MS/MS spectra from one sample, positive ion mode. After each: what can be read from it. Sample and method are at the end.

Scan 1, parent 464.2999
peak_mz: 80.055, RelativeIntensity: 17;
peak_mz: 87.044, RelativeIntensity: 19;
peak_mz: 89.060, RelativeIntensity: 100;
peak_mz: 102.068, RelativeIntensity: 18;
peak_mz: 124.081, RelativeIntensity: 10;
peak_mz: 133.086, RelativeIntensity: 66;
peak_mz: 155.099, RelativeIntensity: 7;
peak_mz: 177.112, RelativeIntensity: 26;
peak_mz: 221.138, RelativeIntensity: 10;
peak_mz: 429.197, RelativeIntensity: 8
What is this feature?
Fragments with one fitting formula: 133.086 C6H13O3+, 89.060 C4H9O2+, 87.044 C4H7O2+. Possible markers: 133.086 (polyethylene glycol unit), 89.060 (polyethylene glycol unit). Formula candidates: C26H42NO6+ 0.09. Retention 369 s.

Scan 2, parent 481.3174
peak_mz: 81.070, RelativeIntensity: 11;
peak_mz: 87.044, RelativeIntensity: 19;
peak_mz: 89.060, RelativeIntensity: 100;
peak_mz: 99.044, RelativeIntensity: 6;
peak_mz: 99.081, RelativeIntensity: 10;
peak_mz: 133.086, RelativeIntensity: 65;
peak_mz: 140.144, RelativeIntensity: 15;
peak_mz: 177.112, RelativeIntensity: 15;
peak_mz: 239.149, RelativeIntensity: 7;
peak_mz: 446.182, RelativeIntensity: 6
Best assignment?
Fragments with one fitting formula: 140.144 C9H18N+, 133.086 C6H13O3+, 99.081 C6H11O+, 99.044 C5H7O2+, 89.060 C4H9O2+, 87.044 C4H7O2+, 81.070 C6H9+. Possible markers: 133.086 (polyethylene glycol unit), 89.060 (polyethylene glycol unit). Retention 378 s.

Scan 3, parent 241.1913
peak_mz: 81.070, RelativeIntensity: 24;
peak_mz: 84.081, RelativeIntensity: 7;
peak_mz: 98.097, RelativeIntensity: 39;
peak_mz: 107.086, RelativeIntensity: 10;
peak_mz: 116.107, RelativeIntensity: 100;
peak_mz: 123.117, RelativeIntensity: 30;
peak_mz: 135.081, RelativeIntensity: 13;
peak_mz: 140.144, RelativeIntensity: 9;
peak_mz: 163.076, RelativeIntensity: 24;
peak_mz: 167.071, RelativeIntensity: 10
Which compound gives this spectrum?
Peaks explained: 116.107 C6H14NO+, 98.097 C6H12N+. Ion C13H25N2O2+, likely [M+H]+ of C13H24N2O2; structure open. Retention 381 s.

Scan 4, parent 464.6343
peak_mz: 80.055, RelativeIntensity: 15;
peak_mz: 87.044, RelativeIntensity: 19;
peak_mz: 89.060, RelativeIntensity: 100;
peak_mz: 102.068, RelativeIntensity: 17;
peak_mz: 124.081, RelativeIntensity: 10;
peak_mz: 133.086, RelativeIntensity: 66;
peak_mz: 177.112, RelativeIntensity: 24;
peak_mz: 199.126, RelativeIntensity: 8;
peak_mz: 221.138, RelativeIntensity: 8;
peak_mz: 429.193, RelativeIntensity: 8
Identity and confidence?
Fragments with one fitting formula: 133.086 C6H13O3+, 89.060 C4H9O2+, 87.044 C4H7O2+. Possible markers: 133.086 (polyethylene glycol unit), 89.060 (polyethylene glycol unit). Retention 369 s.

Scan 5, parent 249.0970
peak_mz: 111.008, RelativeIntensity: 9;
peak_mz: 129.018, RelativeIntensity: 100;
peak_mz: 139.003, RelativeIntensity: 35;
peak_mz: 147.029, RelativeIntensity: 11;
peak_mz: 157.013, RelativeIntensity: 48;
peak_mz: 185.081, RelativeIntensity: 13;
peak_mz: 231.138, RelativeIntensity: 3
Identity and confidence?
Precursor loses CH2O2 + H2O to 185.081. Fragments: 185.081 C9H13O4+, 147.029 C5H7O5+, 129.018 C5H5O4+. [M+H]+ of C10H16O7; a weak lead is 2-(2-butoxy-2-oxoethyl)-2-hydroxybutanedioic acid, CCCCOC(=O)CC(O)(CC(=O)O)C(=O)O or something close to it. Retention 352 s.
Candidates for C10H16O7 [M+H]+, with the chance of each: 2-(2-butoxy-2-oxoethyl)-2-hydroxybutanedioic acid, CCCCOC(=O)CC(O)(CC(=O)O)C(=O)O 46%; none of these 54%

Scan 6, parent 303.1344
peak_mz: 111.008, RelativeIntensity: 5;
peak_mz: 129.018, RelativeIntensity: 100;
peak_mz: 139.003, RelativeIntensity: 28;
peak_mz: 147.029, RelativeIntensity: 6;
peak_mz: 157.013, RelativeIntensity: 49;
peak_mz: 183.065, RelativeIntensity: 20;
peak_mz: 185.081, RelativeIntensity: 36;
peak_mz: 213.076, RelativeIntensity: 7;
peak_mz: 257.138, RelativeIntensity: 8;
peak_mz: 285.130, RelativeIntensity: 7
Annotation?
Ion C16H19N2O4+, likely [M+H]+ of C16H18N2O4; structure open. This scan alone may not settle the call. Retention 359 s.
Candidates for C16H18N2O4 [M+H]+, with the chance of each: C=CC1=C(C)C(=CC2=C(C)C(CCC(=O)O)C(=O)N2)NC1=O 7%; CCC1=C(C)C(=O)NC1=CC1=NC(=O)C(CCC(=O)O)=C1C (in silico) 3%; none of these 90%

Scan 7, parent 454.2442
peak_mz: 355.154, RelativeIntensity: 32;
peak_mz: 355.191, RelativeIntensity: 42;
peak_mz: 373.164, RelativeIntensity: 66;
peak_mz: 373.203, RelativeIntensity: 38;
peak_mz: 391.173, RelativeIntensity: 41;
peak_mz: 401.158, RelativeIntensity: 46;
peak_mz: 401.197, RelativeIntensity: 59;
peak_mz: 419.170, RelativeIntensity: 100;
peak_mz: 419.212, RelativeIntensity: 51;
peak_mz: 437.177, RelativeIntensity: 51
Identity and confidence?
Assigned ions: 401.197 C23H29O6+, 373.203 C22H29O5+, 373.164 C21H25O6+, 355.191 C22H27O4+. Ion C23H36NO8+, likely [M+NH4]+ of C23H32O8; structure open. Retention 392 s.

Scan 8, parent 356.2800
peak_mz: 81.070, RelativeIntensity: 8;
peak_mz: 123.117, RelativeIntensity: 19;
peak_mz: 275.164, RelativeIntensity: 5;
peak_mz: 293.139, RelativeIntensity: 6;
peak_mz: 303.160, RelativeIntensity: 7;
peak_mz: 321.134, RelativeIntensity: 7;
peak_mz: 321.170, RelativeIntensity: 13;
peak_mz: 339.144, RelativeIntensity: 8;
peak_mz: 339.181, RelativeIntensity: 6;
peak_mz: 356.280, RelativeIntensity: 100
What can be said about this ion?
Main product ions: 123.117 C9H15+, 81.070 C6H9+. Ion C20H38NO4+, likely [M+H]+ of C20H37NO4; structure open. Retention 372 s.

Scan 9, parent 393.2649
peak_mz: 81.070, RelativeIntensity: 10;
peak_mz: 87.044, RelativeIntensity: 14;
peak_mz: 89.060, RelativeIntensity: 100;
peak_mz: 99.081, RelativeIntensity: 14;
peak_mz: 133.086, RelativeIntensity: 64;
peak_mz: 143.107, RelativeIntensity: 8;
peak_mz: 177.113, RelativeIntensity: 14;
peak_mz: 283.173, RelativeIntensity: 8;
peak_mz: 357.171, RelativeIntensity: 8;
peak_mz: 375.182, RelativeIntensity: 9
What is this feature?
Main product ions: 99.081 C6H11O+, 87.044 C4H7O2+. Ion formula probably C23H37O5+. Retention 358 s.

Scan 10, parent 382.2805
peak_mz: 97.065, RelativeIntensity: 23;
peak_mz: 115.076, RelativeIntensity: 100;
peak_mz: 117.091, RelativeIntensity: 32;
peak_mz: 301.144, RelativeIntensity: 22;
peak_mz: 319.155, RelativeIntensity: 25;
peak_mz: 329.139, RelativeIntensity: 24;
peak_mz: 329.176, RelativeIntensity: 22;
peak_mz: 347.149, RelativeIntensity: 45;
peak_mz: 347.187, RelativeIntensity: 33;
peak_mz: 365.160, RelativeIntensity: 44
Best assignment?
Fragments: 117.091 C6H13O2+, 115.076 C6H11O2+, 97.065 C6H9O+. Ion C18H40NO7+, likely [M+NH4]+ of C18H36O7; structure open. Much of the strong signal is not assigned to this ion. Retention 393 s.

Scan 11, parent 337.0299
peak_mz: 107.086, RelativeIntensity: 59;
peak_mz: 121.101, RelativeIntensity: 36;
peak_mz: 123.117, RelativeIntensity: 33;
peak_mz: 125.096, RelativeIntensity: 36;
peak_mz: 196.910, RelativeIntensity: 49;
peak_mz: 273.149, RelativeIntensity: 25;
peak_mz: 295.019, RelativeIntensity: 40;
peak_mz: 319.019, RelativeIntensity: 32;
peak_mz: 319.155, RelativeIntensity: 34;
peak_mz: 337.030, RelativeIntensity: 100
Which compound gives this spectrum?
Precursor loses H2O to 319.019, C2H2O to 295.019. Fragments with one fitting formula: 125.096 C8H13O+, 123.117 C9H15+, 121.101 C9H13+, 107.086 C8H11+. Retention 394 s.

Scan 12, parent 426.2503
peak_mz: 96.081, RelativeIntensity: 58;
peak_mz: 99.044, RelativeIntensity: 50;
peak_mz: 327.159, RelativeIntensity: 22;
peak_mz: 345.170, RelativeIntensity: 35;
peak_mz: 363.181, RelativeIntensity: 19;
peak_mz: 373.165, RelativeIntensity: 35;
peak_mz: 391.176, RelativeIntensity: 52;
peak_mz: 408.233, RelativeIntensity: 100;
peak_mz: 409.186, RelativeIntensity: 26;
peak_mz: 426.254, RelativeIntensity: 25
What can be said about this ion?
Ion formula probably C22H36NO7+. This scan alone may not settle the call. Retention 372 s.

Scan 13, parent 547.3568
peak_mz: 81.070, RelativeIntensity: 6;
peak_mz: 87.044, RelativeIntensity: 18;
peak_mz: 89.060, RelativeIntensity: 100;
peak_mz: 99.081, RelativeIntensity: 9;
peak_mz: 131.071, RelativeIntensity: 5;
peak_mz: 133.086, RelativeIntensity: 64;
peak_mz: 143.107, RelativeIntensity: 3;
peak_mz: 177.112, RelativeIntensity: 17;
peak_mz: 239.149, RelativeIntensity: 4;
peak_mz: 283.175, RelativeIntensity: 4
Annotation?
Fragments with one fitting formula: 133.086 C6H13O3+, 99.081 C6H11O+, 89.060 C4H9O2+, 87.044 C4H7O2+, 81.070 C6H9+. Possible markers: 133.086 (polyethylene glycol unit), 89.060 (polyethylene glycol unit). Retention 388 s.

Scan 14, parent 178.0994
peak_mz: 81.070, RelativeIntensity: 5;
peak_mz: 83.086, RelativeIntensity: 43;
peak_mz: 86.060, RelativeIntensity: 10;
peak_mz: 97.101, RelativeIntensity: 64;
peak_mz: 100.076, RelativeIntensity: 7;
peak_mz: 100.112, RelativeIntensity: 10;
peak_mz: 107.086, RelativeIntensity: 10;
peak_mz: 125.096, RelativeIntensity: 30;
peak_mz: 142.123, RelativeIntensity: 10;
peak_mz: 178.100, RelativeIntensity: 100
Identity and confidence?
Precursor loses HCl to 142.123. Main product ions: 142.123 C8H16NO+, 100.112 C6H14N+, 97.101 C7H13+, 83.086 C6H11+. [M+H]+ of C8H16ClNO; best candidate, uncertain: 8-chlorooctanamide, NC(=O)CCCCCCCCl. Likely class: Fatty Acyls. Retention 403 s.
Candidates for C8H16ClNO [M+H]+, with the chance of each: 8-chlorooctanamide, NC(=O)CCCCCCCCl 64%; none of these 36%

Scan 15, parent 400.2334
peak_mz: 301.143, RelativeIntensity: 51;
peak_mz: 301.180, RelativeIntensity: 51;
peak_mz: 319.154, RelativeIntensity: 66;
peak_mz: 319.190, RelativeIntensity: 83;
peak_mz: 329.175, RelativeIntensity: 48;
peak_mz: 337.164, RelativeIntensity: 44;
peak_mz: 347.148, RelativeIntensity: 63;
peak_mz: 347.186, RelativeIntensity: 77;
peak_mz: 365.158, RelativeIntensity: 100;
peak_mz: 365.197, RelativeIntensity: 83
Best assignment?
Precursor loses H2O + NH3 to 365.197. Main product ions: 365.197 C20H29O6+, 347.186 C20H27O5+, 319.190 C19H27O4+, 319.154 C18H23O5+. Ion C20H34NO7+, likely [M+NH4]+ of C20H30O7; structure open. Retention 364 s.

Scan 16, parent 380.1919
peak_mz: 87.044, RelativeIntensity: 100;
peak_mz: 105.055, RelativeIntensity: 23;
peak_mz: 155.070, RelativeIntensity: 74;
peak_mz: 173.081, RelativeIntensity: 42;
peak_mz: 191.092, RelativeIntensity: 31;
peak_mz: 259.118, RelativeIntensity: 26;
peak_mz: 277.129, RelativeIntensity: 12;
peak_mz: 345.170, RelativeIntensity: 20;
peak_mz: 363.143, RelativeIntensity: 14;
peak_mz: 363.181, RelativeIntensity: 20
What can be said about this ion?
Fragments: 191.092 C8H15O5+, 173.081 C8H13O4+, 155.070 C8H11O3+, 87.044 C4H7O2+. [M+NH4]+ of C16H26O9; best candidate, uncertain: CC(O)CC(=O)OC(C)CC(=O)OC(C)CC(=O)OC(C)CC(=O)O. Retention 376 s.
Candidates for C16H26O9 [M+NH4]+, with the chance of each: CC(O)CC(=O)OC(C)CC(=O)OC(C)CC(=O)OC(C)CC(=O)O 69%; none of these 31%

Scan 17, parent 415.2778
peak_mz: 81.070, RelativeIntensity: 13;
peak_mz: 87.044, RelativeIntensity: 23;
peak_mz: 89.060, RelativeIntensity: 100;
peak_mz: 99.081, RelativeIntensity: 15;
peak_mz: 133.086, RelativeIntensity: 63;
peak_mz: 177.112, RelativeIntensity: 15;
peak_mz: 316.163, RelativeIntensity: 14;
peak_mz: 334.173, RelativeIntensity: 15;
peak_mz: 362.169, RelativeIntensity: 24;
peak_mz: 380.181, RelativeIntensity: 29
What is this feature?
Fragments with one fitting formula: 133.086 C6H13O3+, 99.081 C6H11O+, 89.060 C4H9O2+, 87.044 C4H7O2+, 81.070 C6H9+. Possible markers: 133.086 (polyethylene glycol unit), 89.060 (polyethylene glycol unit). Retention 365 s.

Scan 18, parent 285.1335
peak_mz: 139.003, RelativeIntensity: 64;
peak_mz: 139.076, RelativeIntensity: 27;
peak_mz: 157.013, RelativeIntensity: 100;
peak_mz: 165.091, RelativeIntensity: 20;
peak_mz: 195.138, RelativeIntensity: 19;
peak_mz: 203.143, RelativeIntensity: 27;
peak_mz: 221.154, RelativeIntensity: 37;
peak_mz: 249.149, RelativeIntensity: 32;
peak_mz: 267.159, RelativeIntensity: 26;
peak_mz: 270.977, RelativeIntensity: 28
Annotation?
Precursor loses C6H10O4 to 139.076. Fragment formulas: 195.138 C12H19O2+, 165.091 C10H13O2+, 157.013 C6H5O5+, 139.076 C8H11O2+. Ion C14H21O6+, likely [M+H]+ of C14H20O6; structure open. Retention 361 s.

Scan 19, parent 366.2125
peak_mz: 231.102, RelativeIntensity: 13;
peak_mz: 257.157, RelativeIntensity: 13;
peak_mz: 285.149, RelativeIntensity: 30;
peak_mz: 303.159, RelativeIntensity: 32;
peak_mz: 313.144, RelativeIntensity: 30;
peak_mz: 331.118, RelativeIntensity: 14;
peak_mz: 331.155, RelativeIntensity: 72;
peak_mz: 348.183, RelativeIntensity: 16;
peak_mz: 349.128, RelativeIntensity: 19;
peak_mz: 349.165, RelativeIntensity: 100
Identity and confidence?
Ion formula probably C16H32NO8+. This ion alone may not settle the call. Much of the strong signal is not assigned to this ion. Retention 359 s.

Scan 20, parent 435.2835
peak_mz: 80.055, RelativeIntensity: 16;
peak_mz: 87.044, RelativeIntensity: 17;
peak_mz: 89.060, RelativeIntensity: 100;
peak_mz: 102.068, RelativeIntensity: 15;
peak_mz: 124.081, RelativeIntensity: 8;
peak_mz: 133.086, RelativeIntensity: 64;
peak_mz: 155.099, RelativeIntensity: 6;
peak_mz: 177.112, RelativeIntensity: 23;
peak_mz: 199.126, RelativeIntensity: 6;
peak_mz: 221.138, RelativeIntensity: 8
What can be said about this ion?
Fragments with one fitting formula: 133.086 C6H13O3+, 89.060 C4H9O2+, 87.044 C4H7O2+. Possible markers: 133.086 (polyethylene glycol unit), 89.060 (polyethylene glycol unit). Retention 361 s.

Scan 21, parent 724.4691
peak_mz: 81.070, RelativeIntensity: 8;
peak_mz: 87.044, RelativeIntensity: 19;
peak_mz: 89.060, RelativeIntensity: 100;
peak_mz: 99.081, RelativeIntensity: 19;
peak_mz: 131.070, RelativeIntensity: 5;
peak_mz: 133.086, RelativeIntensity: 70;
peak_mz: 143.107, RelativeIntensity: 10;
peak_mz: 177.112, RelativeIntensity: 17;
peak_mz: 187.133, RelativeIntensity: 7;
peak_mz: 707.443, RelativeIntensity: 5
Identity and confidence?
Fragment formulas: 133.086 C6H13O3+, 99.081 C6H11O+, 89.060 C4H9O2+. Ion C32H70NO16+, likely [M+NH4]+ of C32H66O16; structure open. Likely class: Organooxygen compounds. Retention 348 s.

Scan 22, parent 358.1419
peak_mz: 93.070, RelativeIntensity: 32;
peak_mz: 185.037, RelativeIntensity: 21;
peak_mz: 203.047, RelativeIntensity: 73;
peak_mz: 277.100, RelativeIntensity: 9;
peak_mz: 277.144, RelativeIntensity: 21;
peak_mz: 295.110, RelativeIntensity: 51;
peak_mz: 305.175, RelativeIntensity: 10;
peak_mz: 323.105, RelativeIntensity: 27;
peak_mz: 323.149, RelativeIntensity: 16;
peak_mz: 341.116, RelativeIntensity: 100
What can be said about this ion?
Precursor loses NH3 to 341.116, H2O + NH3 to 323.105. Formula candidates: C16H25NO6P+ 0.73; C17H25ClNO5+ 0.13; C21H21NNaO3+ 0.10. If C16H25NO6P+: fragment formulas: 341.116 C16H22O6P+, 323.105 C16H20O5P+, 295.110 C15H20O4P+, 203.047 C8H12O4P+, 185.037 C8H10O3P+, 93.070 C7H9+. Retention 387 s.

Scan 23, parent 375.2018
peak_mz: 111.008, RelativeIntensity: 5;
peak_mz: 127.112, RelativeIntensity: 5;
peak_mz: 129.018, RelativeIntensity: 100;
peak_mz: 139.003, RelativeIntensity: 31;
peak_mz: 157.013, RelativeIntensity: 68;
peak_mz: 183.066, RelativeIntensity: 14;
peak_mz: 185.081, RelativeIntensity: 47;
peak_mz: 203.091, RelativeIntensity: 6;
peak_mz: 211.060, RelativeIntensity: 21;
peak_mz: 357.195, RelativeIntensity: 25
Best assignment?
Fragment formulas: 185.081 C9H13O4+, 157.013 C6H5O5+, 129.018 C5H5O4+. Ion C18H31O8+, likely [M+H]+ of C18H30O8; structure open. Likely class: Carboxylic acids and derivatives. Retention 395 s.

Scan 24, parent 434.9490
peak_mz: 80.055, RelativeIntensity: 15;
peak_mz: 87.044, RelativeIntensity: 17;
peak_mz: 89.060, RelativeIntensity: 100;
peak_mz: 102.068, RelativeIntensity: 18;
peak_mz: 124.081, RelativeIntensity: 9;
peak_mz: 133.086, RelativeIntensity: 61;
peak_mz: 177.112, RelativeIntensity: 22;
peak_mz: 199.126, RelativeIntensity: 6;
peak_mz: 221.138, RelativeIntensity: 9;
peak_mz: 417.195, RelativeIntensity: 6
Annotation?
Fragments with one fitting formula: 133.086 C6H13O3+, 89.060 C4H9O2+, 87.044 C4H7O2+. Possible markers: 133.086 (polyethylene glycol unit), 89.060 (polyethylene glycol unit). Retention 362 s.

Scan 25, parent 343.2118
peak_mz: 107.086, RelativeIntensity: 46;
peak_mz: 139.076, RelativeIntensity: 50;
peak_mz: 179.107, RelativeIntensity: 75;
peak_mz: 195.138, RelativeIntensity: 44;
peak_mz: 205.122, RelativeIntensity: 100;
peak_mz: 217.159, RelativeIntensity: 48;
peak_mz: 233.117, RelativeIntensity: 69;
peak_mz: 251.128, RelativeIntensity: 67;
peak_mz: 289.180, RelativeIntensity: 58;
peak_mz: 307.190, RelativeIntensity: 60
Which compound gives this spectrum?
Precursor loses 2 H2O to 307.190, 3 H2O to 289.180. Assigned ions: 307.190 C18H27O4+, 289.180 C18H25O3+, 179.107 C11H15O2+. Ion C18H31O6+, likely [M+H]+ of C18H30O6; structure open. Retention 343 s.

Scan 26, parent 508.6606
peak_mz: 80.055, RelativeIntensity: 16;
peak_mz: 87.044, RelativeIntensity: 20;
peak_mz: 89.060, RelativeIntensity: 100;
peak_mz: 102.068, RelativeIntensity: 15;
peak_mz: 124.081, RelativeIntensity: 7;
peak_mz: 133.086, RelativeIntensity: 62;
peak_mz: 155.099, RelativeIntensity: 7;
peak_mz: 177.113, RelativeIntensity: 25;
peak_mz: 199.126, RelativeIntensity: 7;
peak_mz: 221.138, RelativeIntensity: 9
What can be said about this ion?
Fragments with one fitting formula: 133.086 C6H13O3+, 89.060 C4H9O2+, 87.044 C4H7O2+. Possible markers: 133.086 (polyethylene glycol unit), 89.060 (polyethylene glycol unit). Retention 378 s.

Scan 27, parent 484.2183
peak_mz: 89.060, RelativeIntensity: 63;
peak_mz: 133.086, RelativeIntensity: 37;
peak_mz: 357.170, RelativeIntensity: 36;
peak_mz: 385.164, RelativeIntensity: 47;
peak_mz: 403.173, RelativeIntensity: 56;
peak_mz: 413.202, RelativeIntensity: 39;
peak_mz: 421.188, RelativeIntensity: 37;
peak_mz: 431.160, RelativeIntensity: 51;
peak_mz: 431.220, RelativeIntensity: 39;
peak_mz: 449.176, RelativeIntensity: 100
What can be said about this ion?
Assigned ions: 385.164 C22H25O6+, 133.086 C6H13O3+, 89.060 C4H9O2+. Ion C23H34NO10+, likely [M+NH4]+ of C23H30O10; structure open. Retention 374 s.

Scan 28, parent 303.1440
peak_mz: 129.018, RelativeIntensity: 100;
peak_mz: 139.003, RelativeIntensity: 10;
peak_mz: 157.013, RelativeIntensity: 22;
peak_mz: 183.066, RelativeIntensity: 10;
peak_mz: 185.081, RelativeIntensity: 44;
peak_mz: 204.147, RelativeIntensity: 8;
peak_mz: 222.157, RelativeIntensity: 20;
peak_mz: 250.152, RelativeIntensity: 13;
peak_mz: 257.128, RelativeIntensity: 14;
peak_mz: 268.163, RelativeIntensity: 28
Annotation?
Ion C14H23O7+, likely [M+H]+ of C14H22O7; structure open. Retention 349 s.

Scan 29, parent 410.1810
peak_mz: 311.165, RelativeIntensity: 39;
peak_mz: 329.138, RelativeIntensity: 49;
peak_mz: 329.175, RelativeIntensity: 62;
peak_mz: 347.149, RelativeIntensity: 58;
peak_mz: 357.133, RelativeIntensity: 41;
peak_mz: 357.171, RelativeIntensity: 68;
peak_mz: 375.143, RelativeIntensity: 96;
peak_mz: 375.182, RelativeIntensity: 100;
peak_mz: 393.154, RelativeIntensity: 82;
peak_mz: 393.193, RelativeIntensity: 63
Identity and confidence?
Precursor loses NH3 to 393.154, H2O + NH3 to 375.143. Fragments: 393.154 C20H25O8+, 375.143 C20H23O7+, 347.149 C19H23O6+. Ion C20H28NO8+, likely [M+NH4]+ of C20H24O8; structure open. Retention 375 s.

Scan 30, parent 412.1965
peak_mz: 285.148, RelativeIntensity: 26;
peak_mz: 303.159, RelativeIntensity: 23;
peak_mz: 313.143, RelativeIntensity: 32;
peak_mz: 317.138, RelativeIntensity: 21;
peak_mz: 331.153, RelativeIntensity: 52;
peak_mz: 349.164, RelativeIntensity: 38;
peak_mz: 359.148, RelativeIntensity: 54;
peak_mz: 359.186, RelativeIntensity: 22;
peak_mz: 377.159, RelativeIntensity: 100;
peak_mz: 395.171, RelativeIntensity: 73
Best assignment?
Precursor loses NH3 to 395.171, H2O + NH3 to 377.159. Main product ions: 395.171 C20H27O8+, 359.148 C20H23O6+, 349.164 C19H25O6+, 331.153 C19H23O5+. Ion C20H30NO8+, likely [M+NH4]+ of C20H26O8; structure open. Retention 368 s.

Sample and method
Source given for the study: environmental samples
MS platform: Q Exactive
Study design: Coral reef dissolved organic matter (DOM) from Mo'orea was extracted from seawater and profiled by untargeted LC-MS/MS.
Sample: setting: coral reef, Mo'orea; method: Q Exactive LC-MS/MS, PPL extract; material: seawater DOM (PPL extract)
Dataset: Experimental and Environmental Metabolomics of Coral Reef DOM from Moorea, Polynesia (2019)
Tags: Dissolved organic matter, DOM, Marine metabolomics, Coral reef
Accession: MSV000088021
